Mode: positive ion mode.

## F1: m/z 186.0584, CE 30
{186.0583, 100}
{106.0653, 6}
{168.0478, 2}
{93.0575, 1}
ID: Ion formula probably C8H12NO2S+. This spectrum alone may not be enough to confirm it. RT = 37 s.
Peak assignments: m/z 186.0583 C8H12NO2S+ precursor | m/z 168.0478 C8H10NOS+ loss of H2O | m/z 106.0653 C7H8N+ loss of CH4O2S | m/z 93.0575 C6H7N+•

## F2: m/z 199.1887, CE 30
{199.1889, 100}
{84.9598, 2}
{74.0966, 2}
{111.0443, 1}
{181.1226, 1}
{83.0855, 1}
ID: Ion formula probably C12H24NO+. The selected precursor is its M+1 isotope peak. RT = 38 s

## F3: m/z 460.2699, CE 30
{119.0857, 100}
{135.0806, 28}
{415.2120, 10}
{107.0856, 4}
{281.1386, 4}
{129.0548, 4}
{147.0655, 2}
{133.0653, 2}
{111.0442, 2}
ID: Ion formula probably C26H38NO6+. A better scan would help confirm this. RT = 38 s.
Peak assignments: m/z 415.2120 C24H31O6+ loss of C2H7N | m/z 135.0806 C9H11O+ | m/z 119.0857 C9H11+ | m/z 107.0856 C8H11+

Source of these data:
Species: Arabidopsis thaliana
Mass spectrometer: Thermo Q Exactive HF hybrid Orbitrap
Material: plant tissue
Method: lipidomics, CSH C18, positive mode
Project: Arabidopsis Nit1 knockout metabolomics
Accession: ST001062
